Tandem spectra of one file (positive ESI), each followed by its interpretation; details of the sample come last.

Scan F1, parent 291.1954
291.1953 95 precursor
273.1848 68 C18H25O2+ (loss of H2O)
273.1488 61
245.1532 44 C16H21O2+ (loss of C2H6O)
231.1376 52 C15H19O2+ (loss of C3H8O)
215.1428 32 C15H19O+ (loss of C3H8O2)
213.1272 36 C15H17O+ (loss of C3H10O2)
193.0857 34 C11H13O3+ (loss of C7H14)
189.1274 37 C13H17O+ (loss of C5H10O2)
185.1322 37 C14H17+ (loss of C4H10O3)
171.1168 46 C13H15+ (loss of C5H12O3)
159.0803 37 C11H11O+ (loss of C7H16O2)
157.1010 37 C12H13+ (loss of C6H14O3)
151.0753 43 C9H11O2+ (loss of C9H16O)
149.0960 43 C10H13O+ (loss of C8H14O2)
145.1010 44 C11H13+ (loss of C7H14O3)
135.0804 100
133.1010 33
131.0854 32 C10H11+ (loss of C8H16O3)
121.1010 41
119.0854 40 C9H11+ (loss of C9H16O3)
111.0804 38 C7H11O+ (loss of C11H16O2)
109.1011 36 C8H13+ (loss of C10H14O3)
109.0648 38 C7H9O+ (loss of C11H18O2)
107.0855 50 C8H11+ (loss of C10H16O3)
95.0855 51 C7H11+ (loss of C11H16O3)
93.0699 42 C7H9+ (loss of C11H18O3)
81.0700 34 C6H9+
Result: C18H27O3+; most likely C18H26O3 as [M+H]+. No structure assigned. Observed at 485 s.
Ranked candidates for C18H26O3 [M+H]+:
15,16-bisnor-13-oxo-8(17),11Elabdadien-19-oic acid, C=C1CCC2C(C)(C(=O)O)CCCC2(C)C1C=CC(C)=O (9%)
CC(=O)C=CC=C(C)C=CC12OC1(C)CC(O)CC2(C)C (in silico) (4%)
none of these (87%)

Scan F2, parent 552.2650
431.1897 2
363.1648 6 C16H27O9+ (loss of C8H15NO4)
345.1542 11 C16H25O8+
277.1280 10 C12H21O7+
259.1174 26 C12H19O6+
241.1069 12 C12H17O5+
191.0912 10 C8H15O5+
173.0808 23 C8H13O4+
155.0701 100 C8H11O3+
105.0546 7 C4H9O3+
87.0441 33 C4H7O2+
Result: Likely CC(O)CC(=O)OC(C)CC(=O)OC(C)CC(=O)OC(C)CC(=O)OC(C)CC(=O)OC(C)CC(=O)O (C24H38O13, [M+NH4]+). Likely class: Carboxylic acids and derivatives. Observed at 487 s.
Ranked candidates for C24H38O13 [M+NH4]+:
CC(O)CC(=O)OC(C)CC(=O)OC(C)CC(=O)OC(C)CC(=O)OC(C)CC(=O)OC(C)CC(=O)O (76%)
none of these (24%)

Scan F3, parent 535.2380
500.2337 7
277.1276 7 C12H21O7+
259.1168 19 C12H19O6+
241.1051 9
191.0909 9 C8H15O5+
175.1115 7 C12H15O+
173.0959 7 C12H13O+
173.0807 23 C8H13O4+
171.1171 9 C13H15+
161.1324 7 C12H17+
161.0960 7 C11H13O+
159.1169 8 C12H15+
155.0702 100 C8H11O3+
149.0961 9 C10H13O+
147.1170 8 C11H15+
145.1013 7 C11H13+
133.1011 11
123.0802 8
121.1011 9
119.0855 8 C9H11+
109.1012 8 C8H13+
109.0648 8 C7H9O+
107.0858 9 C8H11+
105.0698 7 C8H9+
105.0546 8 C4H9O3+
95.0854 10 C7H11+
95.0491 8 C6H7O+
87.0441 48 C4H7O2+
Result: Likely CC(O)CC(=O)OC(C)CC(=O)OC(C)CC(=O)OC(C)CC(=O)OC(C)CC(=O)OC(C)CC(=O)O (C24H38O13, [M+H]+). Observed at 487 s.
Ranked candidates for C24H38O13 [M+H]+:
CC(O)CC(=O)OC(C)CC(=O)OC(C)CC(=O)OC(C)CC(=O)OC(C)CC(=O)OC(C)CC(=O)O (71%)
none of these (29%)

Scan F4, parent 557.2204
557.2192 100 precursor
471.1836 9 C20H32NaO11+ (loss of C4H6O2)
453.1730 11 C20H30NaO10+ (loss of C4H8O3)
385.1464 13 C16H26NaO9+ (loss of C8H12O4)
367.1361 23 C16H24NaO8+ (loss of C8H14O5)
299.1098 19 C12H20NaO7+
281.0995 41 C12H18NaO6+
213.0733 11 C8H14NaO5+
195.0627 25 C8H12NaO4+
187.1116 1
161.0958 1
149.0959 1
145.1009 1
135.0802 1
133.1014 1
127.0363 1
123.0800 1
121.1009 1
119.0850 1
109.1009 1
107.0852 1
105.0697 1
97.0646 1
95.0852 1
95.0491 1
93.0697 1
83.0489 1
81.0699 1
Result: Likely CC(O)CC(=O)OC(C)CC(=O)OC(C)CC(=O)OC(C)CC(=O)OC(C)CC(=O)OC(C)CC(=O)O (C24H38O13, [M+Na]+). Likely class: Carboxylic acids and derivatives. Observed at 487 s.
Ranked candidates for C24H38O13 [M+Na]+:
CC(O)CC(=O)OC(C)CC(=O)OC(C)CC(=O)OC(C)CC(=O)OC(C)CC(=O)OC(C)CC(=O)O (79%)
none of these (21%)

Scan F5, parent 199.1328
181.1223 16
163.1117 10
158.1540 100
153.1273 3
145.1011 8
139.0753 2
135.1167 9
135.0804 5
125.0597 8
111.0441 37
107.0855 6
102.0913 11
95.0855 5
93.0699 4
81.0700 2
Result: C11H19O3+; most likely C11H18O3 as [M+H]+. No structure assigned. Some main peaks are unassigned, so the spectrum may be mixed. Observed at 488 s.

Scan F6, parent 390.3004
390.3009 100 precursor
373.2024 22
373.1634 19
372.2295 7
372.1821 7
355.1917 24
355.1541 18
337.1812 6
337.1473 6
327.1967 11
327.1595 15
322.2376 24 C19H32NO3+ (loss of C5H8)
313.1438 11
309.1828 7
309.1482 6
219.1745 20 C15H23O+ (loss of C9H17NO2)
159.1168 6 C12H15+
145.1011 6 C11H13+
135.0807 5
133.1014 6
121.1013 10
119.0853 7 C9H11+
109.1012 9 C8H13+
109.0650 7 C7H9O+
107.0856 10 C8H11+
95.0855 12 C7H11+
93.0700 6 C7H9+
81.0701 9 C6H9+
Result: Tentative composition C24H40NO3+. Observed at 491 s.

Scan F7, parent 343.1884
343.1898 24 precursor
325.1807 3
325.1439 6
311.1974 2
299.1625 6 C12H28O6P+ (loss of C2H4O)
297.1493 4
283.1693 2
283.1332 3
243.0993 99 C8H20O6P+ (loss of C6H12O)
225.0892 4
199.0730 30 C6H16O5P+ (loss of C8H16O2)
187.0366 10 C4H12O6P+ (loss of C10H20O)
169.0261 6 C4H10O5P+ (loss of C10H22O2)
145.1223 3
145.1011 2
143.0104 91 C2H8O5P+
133.1013 2
124.9998 35 C2H6O4P+
119.0854 3
109.1012 2
107.0854 3
101.0961 59 C6H13O+
98.9842 100 H4O4P+
95.0856 3
93.0699 3
89.0598 12 C4H9O2+
83.0857 53 C6H11+
81.0702 2
Result: [M+H]+ of C14H31O7P; best candidate, uncertain: bis(2-butoxyethyl) 2-hydroxyethyl phosphate, CCCCOCCOP(=O)(OCCO)OCCOCCCC. Likely class: Organic phosphoric acids and derivatives. Observed at 492 s.
Ranked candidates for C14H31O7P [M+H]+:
bis(2-butoxyethyl) 2-hydroxyethyl phosphate, CCCCOCCOP(=O)(OCCO)OCCOCCCC (63%)
CCCCOCCOCCOP(=O)(O)OCCOCCCC (in silico) (5%)
none of these (32%)

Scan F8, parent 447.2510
429.2312 3
291.1496 2
252.1246 4 C14H14N5+ (loss of C11H17NO2)
235.0979 68 C14H11N4+
207.0916 22 C14H11N2+
206.0839 2
196.1332 32 C11H18NO2+
190.0650 5 C14H8N+
180.0807 5 C13H10N+
168.1383 63 C10H18NO+
161.0963 2
159.1169 2
149.0961 2
145.1010 2
135.0803 2
133.1010 3
121.1013 2
119.0854 2
109.1012 2
107.0855 3
95.0856 3
93.0700 2
84.0809 100 C5H10N+
81.0699 2
Result: Likely CCCCC(=O)NC1(C(=O)NCc2ccc(-c3ccccc3-c3nn[nH]n3)cc2)CCCC1 (C25H30N6O2, [M+H]+). Observed at 493 s.
Ranked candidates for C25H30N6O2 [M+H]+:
CCCCC(=O)NC1(C(=O)NCc2ccc(-c3ccccc3-c3nn[nH]n3)cc2)CCCC1 (72%)
none of these (28%)

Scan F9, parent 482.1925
482.1870 42 precursor
450.1665 30 C24H24N3O6+ (loss of CH4O)
447.2413 12
447.1885 13
429.2329 11
422.1710 100 C23H24N3O5+ (loss of C2H4O2)
404.1603 52 C23H22N3O4+ (loss of C2H6O3)
401.1863 8
389.1366 11 C22H19N3O4+•
380.1595 10 C21H22N3O4+ (loss of C4H6O3)
362.1504 19 C21H20N3O3+ (loss of C4H8O4)
175.1121 8 C12H15O+
165.0913 8 C10H13O2+
159.1164 9 C12H15+
149.0963 9 C10H13O+
135.0805 9
133.1015 8
123.0806 9
121.1015 10
119.0854 10 C9H11+
109.1013 9 C8H13+
109.0648 11 C7H9O+
107.0856 12 C8H11+
105.0699 8 C8H9+
99.0442 10 C5H7O2+
95.0854 11 C7H11+
95.0492 8 C6H7O+
93.0700 8 C7H9+
Result: C25H28N3O7+; most likely C25H27N3O7 as [M+H]+. No structure assigned. Observed at 493 s.

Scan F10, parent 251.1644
251.1643 100 precursor
233.1537 70 C15H21O2+ (loss of H2O)
233.1173 73
215.1432 19 C15H19O+ (loss of 2 H2O)
205.1585 22 C14H21O+ (loss of CH2O2)
205.1224 39 C13H17O2+ (loss of C2H6O)
191.1431 23 C13H19O+ (loss of C2H4O2)
191.1068 15 C12H15O2+ (loss of C3H8O)
187.1481 21 C14H19+ (loss of CH2O2 + H2O)
177.0910 14 C11H13O2+ (loss of C4H10O)
175.1118 19 C12H15O+ (loss of C3H8O2)
173.1325 21 C13H17+ (loss of C2H6O3)
163.1117 15 C11H15O+ (loss of C4H8O2)
159.1169 19 C12H15+ (loss of C3H8O3)
147.1168 22 C11H15+ (loss of C4H8O3)
145.1011 19 C11H13+ (loss of C4H10O3)
137.0597 68 C8H9O2+ (loss of C7H14O)
135.0803 13
133.1012 17
123.0804 24
121.1012 21
119.0855 18 C9H11+ (loss of C6H12O3)
109.1013 17 C8H13+ (loss of C7H10O3)
107.0856 19 C8H11+ (loss of C7H12O3)
105.0700 16 C8H9+ (loss of C7H14O3)
95.0855 21 C7H11+ (loss of C8H12O3)
93.0699 14 C7H9+ (loss of C8H14O3)
81.0700 17 C6H9+ (loss of C9H14O3)
Result: C15H23O3+; most likely C15H22O3 as [M+H]+. No structure assigned. Observed at 502 s.

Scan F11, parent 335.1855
335.1839 70 precursor
317.2113 46
317.1744 50 C19H25O4+ (loss of H2O)
299.2005 35
299.1641 21 C19H23O3+ (loss of 2 H2O)
289.1796 25 C18H25O3+ (loss of CH2O2)
271.1692 32 C18H23O2+ (loss of CH2O2 + H2O)
257.1548 20
229.1584 21 C16H21O+ (loss of C3H6O4)
173.1324 21 C13H17+ (loss of C6H10O5)
159.1168 27 C12H15+ (loss of C7H12O5)
157.1011 20 C12H13+ (loss of C7H14O5)
149.0961 23 C10H13O+ (loss of C9H14O4)
145.1010 24 C11H13+ (loss of C8H14O5)
135.1168 27 C10H15+
135.0803 23
133.1011 26
131.1179 100
123.0804 23
121.1012 36
119.0854 29 C9H11+
114.0913 79
109.1011 41 C8H13+
107.0855 38 C8H11+
105.0699 21 C8H9+
95.0855 49 C7H11+
93.0699 29 C7H9+
81.0701 41 C6H9+
Result: The ion is C19H27O5+. Observed at 503 s.

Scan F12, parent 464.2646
447.2400 47
447.1862 43
432.2417 31
429.2338 100
429.1851 50
411.2179 64
401.2412 38 C20H35NO7+•
401.1889 39
383.2250 49
365.2114 35 C24H29O3+ (loss of CH9NO4)
341.1743 30
189.1265 27 C13H17O+
175.1114 28 C12H15O+
159.1171 29 C12H15+
157.1013 26 C12H13+
149.0963 44 C10H13O+
147.1168 27 C11H15+
145.1008 38 C11H13+
135.0802 36
133.1013 36
123.0805 26
121.1013 42
119.0856 36 C9H11+
109.1011 35 C8H13+
109.0648 32 C7H9O+
107.0856 55 C8H11+
95.0856 43 C7H11+
95.0490 29 C6H7O+
Result: The ion is C25H38NO7+. Observed at 503 s.

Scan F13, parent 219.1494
219.1490 100 precursor
201.1637 3
201.1274 3
201.0911 3
191.1432 2
177.1271 2
177.0910 2
173.1326 4
173.0964 2
161.1323 2
161.0961 3
159.1169 6 C12H15+ (loss of CH4N2O)
159.0806 2
145.1011 3 C11H13+ (loss of C2H6N2O)
137.0709 39 C7H9N2O+ (loss of C6H10)
135.0803 1
133.1012 2
131.0855 3 C10H11+ (loss of C3H8N2O)
121.1012 2
120.0444 2
119.0855 3
107.0856 2
105.0700 3
100.1121 6 C6H14N+ (loss of C7H5NO)
95.0493 2
94.0652 71 C6H8N+ (loss of C7H11NO)
93.0699 1
83.0857 6 C6H11+ (loss of C7H8N2O)
Result: Likely 1-cyclohexyl-3-phenylurea, O=C(Nc1ccccc1)NC1CCCCC1 (C13H18N2O, [M+H]+). Likely class: Benzene and substituted derivatives. Observed at 505 s.
Ranked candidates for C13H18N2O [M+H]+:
1-cyclohexyl-3-phenylurea, O=C(Nc1ccccc1)NC1CCCCC1 (77%)
none of these (23%)

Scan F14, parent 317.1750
317.1748 100 precursor
299.2008 41
299.1645 40 C19H23O3+ (loss of H2O)
299.1279 17
271.1696 27 C18H23O2+ (loss of CH2O2)
197.1323 16 C15H17+ (loss of C4H8O4)
187.1116 16 C13H15O+ (loss of C6H10O3)
183.1169 18 C14H15+ (loss of C5H10O4)
173.0961 17 C12H13O+ (loss of C7H12O3)
171.1168 21 C13H15+ (loss of C6H10O4)
169.1011 16 C13H13+ (loss of C6H12O4)
161.0961 19 C11H13O+ (loss of C8H12O3)
159.1170 26 C12H15+ (loss of C7H10O4)
157.1011 17 C12H13+ (loss of C7H12O4)
147.1168 17 C11H15+ (loss of C8H10O4)
145.1012 23 C11H13+ (loss of C8H12O4)
135.0803 18
133.1011 35
131.0855 19 C10H11+ (loss of C9H14O4)
121.1010 19
119.0855 25 C9H11+ (loss of C10H14O4)
109.1013 30 C8H13+
109.0648 20 C7H9O+
107.0855 26 C8H11+
105.0699 19 C8H9+
95.0855 24 C7H11+
93.0699 22 C7H9+
81.0701 23 C6H9+
Result: The ion is C19H25O4+. Observed at 506 s.

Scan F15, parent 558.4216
541.3936 3
447.3463 3
291.2164 4 C15H31O5+
233.1748 14 C12H25O4+
184.0736 3
175.1329 40 C9H19O3+
117.0910 100 C6H13O2+
115.0754 11 C6H11O2+
101.0962 4 C6H13O+
99.0805 6 C6H11O+
97.0649 2
Result: [M+NH4]+ of C27H56O10; best candidate, uncertain: PPG (9), CC(O)COC(C)COC(C)COC(C)COC(C)COC(C)COC(C)COC(C)COC(C)CO. Observed at 507 s.
Ranked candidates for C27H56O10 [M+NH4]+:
PPG (9), CC(O)COC(C)COC(C)COC(C)COC(C)COC(C)COC(C)COC(C)COC(C)CO (67%)
none of these (33%)

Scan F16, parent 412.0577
412.0572 100 precursor
395.0857 4
392.0510 20 C17H12F2N3O4S+ (loss of HF)
377.1969 4
363.1797 2
359.2225 3
333.0840 14 C17H12F3N2O2+ (loss of HNO2S)
332.0764 2 C17H11F3N2O2+•
331.1897 3
331.0699 3 C17H10F3N2O2+ (loss of H3NO2S)
313.0786 4
159.1164 3
157.1013 3 C12H13+
149.0961 2
145.1010 3 C11H13+
135.0808 3
133.1006 3
123.0803 3
121.1012 3
119.0854 4 C9H11+
109.1012 4
109.0648 3 C7H9O+
107.0855 5 C8H11+
99.0439 3 C5H7O2+
95.0855 4 C7H11+
95.0489 3 C6H7O+
93.0700 3 C7H9+
81.0700 3 C6H9+
Result: [M+H]+ of C17H12F3N3O4S; a weak lead is Carboxylic acid celecoxib, NS(=O)(=O)c1ccc(-n2nc(C(F)(F)F)cc2-c2ccc(C(=O)O)cc2)cc1 or something close to it. Observed at 519 s.
Ranked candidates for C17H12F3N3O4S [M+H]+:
Carboxylic acid celecoxib, NS(=O)(=O)c1ccc(-n2nc(C(F)(F)F)cc2-c2ccc(C(=O)O)cc2)cc1 (42%)
none of these (58%)

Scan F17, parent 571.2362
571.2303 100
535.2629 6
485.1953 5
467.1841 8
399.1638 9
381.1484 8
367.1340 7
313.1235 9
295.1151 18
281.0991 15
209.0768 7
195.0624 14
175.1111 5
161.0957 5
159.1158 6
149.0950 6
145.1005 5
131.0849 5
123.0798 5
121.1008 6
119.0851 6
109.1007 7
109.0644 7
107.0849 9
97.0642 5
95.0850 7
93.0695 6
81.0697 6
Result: Small ions: 161.0957 C11H13O+, 119.0851 C9H11+, 109.1007 C8H13+, 109.0644 C7H9O+, 93.0695 C7H9+, 81.0697 C6H9+. No formula scored well. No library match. Observed at 520 s.

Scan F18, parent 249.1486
249.1484 100 precursor
231.1379 60 C15H19O2+ (loss of H2O)
231.1013 20
231.0652 37
203.1430 51 C14H19O+ (loss of CH2O2)
189.1273 33 C13H17O+ (loss of C2H4O2)
189.0907 18 C12H13O2+ (loss of C3H8O)
185.1323 17 C14H17+ (loss of CH2O2 + H2O)
175.1119 18 C12H15O+ (loss of C3H6O2)
171.1167 19 C13H15+ (loss of C2H6O3)
161.1326 18 C12H17+ (loss of C3H4O3)
161.0962 20 C11H13O+ (loss of C4H8O2)
159.1169 26 C12H15+ (loss of C3H6O3)
157.1015 17 C12H13+ (loss of C3H8O3)
147.1166 18 C11H15+ (loss of C4H6O3)
147.0804 17 C10H11O+ (loss of C5H10O2)
145.1012 25 C11H13+ (loss of C4H8O3)
143.0855 16 C11H11+ (loss of C4H10O3)
135.0801 16
133.1010 24
131.0854 16 C10H11+ (loss of C5H10O3)
121.1009 18
119.0853 27 C9H11+ (loss of C6H10O3)
107.0855 24 C8H11+ (loss of C7H10O3)
105.0699 24 C8H9+ (loss of C7H12O3)
95.0854 18 C7H11+ (loss of C8H10O3)
93.0699 15 C7H9+ (loss of C8H12O3)
81.0700 16 C6H9+ (loss of C9H12O3)
Result: C15H21O3+; most likely C15H20O3 as [M+H]+. No structure assigned. Likely class: Prenol lipids. Observed at 523 s.

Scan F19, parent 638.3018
449.2015 2
431.1910 3
363.1649 4 C16H27O9+
345.1544 13 C16H25O8+
277.1281 5 C12H21O7+
259.1176 20 C12H19O6+
241.1070 13 C12H17O5+
191.0913 7 C8H15O5+
173.0809 17 C8H13O4+
155.0702 100 C8H11O3+
105.0546 4
87.0441 25 C4H7O2+
Result: Likely CC(O)CC(=O)OC(C)CC(=O)OC(C)CC(=O)OC(C)CC(=O)OC(C)CC(=O)OC(C)CC(=O)OC(C)CC(=O)O (C28H44O15, [M+NH4]+). Likely class: Carboxylic acids and derivatives. Observed at 529 s.
Ranked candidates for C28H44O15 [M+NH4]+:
CC(O)CC(=O)OC(C)CC(=O)OC(C)CC(=O)OC(C)CC(=O)OC(C)CC(=O)OC(C)CC(=O)OC(C)CC(=O)O (75%)
none of these (25%)

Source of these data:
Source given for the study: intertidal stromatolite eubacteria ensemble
Mass spectrometer: Q Exactive
Site: S5
Method: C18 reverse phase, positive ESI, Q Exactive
Extract: methanol (100%)
Material: pool water (dissolved organic matter)
Setting: stromatolite barrage pool
Project: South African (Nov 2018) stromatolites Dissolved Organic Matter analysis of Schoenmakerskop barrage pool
